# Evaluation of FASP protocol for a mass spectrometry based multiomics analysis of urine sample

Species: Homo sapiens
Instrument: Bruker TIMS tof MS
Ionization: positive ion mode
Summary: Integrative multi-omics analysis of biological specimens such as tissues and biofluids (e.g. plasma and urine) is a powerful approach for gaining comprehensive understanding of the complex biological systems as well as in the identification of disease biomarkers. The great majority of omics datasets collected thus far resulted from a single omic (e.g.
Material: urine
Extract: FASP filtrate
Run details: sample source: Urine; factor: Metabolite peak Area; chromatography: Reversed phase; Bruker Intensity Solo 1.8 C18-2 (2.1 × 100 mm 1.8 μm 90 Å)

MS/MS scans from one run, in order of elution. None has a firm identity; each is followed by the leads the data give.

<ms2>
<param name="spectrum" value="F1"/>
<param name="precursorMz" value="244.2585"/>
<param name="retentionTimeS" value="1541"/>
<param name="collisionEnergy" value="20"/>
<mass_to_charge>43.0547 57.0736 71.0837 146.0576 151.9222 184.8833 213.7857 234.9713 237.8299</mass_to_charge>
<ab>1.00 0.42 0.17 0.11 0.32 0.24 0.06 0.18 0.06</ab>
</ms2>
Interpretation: Low-mass fragments fit 43.0547 C3H7+. Formula: undetermined. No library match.

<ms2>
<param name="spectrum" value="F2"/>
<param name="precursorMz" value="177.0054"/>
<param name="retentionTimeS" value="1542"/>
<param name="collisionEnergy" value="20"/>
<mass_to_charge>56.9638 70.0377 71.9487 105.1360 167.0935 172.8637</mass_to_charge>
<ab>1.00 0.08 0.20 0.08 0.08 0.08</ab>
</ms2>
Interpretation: Likely inorganic or metal-containing ion.

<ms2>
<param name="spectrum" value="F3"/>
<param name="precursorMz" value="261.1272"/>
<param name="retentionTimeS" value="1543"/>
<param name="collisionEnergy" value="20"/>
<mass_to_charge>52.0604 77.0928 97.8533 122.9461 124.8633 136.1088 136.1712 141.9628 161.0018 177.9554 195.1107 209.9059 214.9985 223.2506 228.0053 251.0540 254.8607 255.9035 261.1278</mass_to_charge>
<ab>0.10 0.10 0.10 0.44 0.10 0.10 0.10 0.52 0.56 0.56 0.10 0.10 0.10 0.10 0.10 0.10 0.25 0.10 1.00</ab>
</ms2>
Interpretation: Tentative composition C10H22NaO6+. Another ion of the same compound would help confirm this. Much of the strong signal is not assigned to this ion.

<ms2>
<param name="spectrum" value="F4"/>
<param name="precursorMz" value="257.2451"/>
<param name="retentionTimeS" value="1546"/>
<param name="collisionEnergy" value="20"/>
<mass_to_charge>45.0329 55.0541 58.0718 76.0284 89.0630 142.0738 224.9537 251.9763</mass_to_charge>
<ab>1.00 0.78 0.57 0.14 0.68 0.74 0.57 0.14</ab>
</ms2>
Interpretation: [M+H]+ of C16H32O2; a weak lead is Palmitic acid, CCCCCCCCCCCCCCCC(=O)O or something close to it. Much of the strong signal is not assigned to this ion.

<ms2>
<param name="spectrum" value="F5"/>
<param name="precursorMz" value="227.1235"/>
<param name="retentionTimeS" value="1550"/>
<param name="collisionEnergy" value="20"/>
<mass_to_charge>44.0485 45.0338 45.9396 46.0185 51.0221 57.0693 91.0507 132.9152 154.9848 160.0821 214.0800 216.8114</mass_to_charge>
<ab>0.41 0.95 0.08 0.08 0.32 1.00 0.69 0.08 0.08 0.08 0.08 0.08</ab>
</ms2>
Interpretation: Tentative composition C12H19O4+. A better scan would help confirm this.
Peak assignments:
  45.0338 C2H5O+ (C10H14O3 lost)
  51.0221 C4H3+ (C8H16O4 lost)
  57.0693 C4H9+ (C8H10O4 lost)
Structure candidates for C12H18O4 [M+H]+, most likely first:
  Dibutyl squarate, CCCCOc1c(OCCCC)c(=O)c1=O: 0.13
  something else: 0.87

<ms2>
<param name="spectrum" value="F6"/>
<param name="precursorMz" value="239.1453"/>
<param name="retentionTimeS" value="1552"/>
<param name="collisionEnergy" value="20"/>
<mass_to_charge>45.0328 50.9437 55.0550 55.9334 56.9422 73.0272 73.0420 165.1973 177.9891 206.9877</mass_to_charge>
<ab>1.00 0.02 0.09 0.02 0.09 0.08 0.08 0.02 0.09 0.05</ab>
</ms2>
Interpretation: Ion C10H23O6+, likely [M+H]+ of C10H22O6; structure open. A better scan would help confirm this.
Peak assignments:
  45.0328 C2H5O+ (C8H18O5 lost)
  55.0550 C4H7+ (C6H16O6 lost)
  73.0272 C3H5O2+ (C7H18O4 lost)
Structure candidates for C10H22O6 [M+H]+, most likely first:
  pentaethylene glycol, OCCOCCOCCOCCOCCO: 0.27
  something else: 0.73

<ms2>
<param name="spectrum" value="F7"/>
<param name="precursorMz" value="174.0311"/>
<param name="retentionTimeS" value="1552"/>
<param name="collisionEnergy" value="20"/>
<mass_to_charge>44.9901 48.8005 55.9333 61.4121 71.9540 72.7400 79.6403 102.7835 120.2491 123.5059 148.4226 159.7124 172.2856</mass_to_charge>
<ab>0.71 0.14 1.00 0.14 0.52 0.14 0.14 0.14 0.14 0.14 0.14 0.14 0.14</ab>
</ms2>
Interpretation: Likely inorganic or metal-containing ion.

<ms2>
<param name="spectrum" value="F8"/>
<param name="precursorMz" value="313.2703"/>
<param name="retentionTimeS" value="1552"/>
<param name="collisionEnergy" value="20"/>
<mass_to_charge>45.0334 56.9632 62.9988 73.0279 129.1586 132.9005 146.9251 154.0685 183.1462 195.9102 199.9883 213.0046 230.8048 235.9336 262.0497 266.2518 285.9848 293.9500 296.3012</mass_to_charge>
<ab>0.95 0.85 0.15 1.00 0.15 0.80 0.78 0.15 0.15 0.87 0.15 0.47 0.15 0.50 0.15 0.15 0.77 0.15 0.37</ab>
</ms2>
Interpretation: Tentative composition C19H37O3+. A better scan would help confirm this. Much of the strong signal is not assigned to this ion.

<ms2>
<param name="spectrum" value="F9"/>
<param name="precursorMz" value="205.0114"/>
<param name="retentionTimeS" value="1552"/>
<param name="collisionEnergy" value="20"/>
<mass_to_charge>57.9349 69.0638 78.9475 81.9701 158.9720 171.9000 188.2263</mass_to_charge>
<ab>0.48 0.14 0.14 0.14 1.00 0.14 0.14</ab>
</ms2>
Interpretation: Likely inorganic or metal-containing ion.

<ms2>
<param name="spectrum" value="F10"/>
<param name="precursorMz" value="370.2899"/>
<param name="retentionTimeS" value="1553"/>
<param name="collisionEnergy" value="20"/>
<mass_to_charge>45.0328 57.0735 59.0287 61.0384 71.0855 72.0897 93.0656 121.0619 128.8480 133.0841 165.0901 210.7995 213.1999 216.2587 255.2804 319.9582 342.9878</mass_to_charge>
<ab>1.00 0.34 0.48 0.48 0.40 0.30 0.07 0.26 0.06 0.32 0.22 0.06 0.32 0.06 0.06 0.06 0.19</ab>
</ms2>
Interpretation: Tentative composition C21H40NO4+. A better scan would help confirm this. Much of the strong signal is not assigned to this ion.

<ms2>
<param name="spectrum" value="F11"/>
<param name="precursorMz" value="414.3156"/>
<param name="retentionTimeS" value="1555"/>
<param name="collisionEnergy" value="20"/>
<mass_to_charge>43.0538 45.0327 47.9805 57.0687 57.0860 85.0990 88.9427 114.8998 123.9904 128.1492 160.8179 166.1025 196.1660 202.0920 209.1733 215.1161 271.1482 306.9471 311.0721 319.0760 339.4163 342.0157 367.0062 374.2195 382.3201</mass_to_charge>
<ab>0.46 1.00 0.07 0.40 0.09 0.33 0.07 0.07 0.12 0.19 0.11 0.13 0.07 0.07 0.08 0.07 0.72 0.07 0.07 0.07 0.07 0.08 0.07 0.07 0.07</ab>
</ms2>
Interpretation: Low-mass fragments fit 85.0990 C6H13+, 57.0687 C4H9+, 45.0327 C2H5O+, 43.0538 C3H7+. Formula: undetermined. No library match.

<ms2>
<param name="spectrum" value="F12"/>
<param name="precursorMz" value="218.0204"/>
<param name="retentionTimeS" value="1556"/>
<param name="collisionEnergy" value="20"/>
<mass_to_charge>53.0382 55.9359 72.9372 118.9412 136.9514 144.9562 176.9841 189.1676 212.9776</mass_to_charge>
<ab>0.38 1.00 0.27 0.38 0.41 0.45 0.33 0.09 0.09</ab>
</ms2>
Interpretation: Likely inorganic or metal-containing ion.

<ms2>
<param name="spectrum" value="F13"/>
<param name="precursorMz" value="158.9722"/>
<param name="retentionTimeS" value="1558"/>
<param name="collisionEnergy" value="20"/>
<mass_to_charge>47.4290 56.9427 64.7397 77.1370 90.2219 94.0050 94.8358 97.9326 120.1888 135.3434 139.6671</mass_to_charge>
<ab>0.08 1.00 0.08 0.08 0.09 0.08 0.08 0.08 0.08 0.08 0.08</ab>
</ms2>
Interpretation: Likely inorganic or metal-containing ion. A better scan would help confirm this.

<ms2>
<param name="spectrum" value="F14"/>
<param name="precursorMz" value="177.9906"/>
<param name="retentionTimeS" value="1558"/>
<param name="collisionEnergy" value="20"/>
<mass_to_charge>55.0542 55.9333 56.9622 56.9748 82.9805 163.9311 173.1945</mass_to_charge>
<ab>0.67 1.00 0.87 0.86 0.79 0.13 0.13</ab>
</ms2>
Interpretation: Likely inorganic or metal-containing ion.

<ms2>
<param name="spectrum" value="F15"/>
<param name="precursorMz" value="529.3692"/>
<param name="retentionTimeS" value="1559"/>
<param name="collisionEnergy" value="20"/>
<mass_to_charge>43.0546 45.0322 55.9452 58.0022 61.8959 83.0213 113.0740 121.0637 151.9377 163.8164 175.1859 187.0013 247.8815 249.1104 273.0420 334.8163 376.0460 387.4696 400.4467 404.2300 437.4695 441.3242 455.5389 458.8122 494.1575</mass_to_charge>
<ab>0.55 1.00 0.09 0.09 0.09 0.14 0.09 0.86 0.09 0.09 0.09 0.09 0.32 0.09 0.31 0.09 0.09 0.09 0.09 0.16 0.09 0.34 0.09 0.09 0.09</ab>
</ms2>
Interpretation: Low-mass fragments fit 45.0322 C2H5O+, 43.0546 C3H7+. Formula: undetermined. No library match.
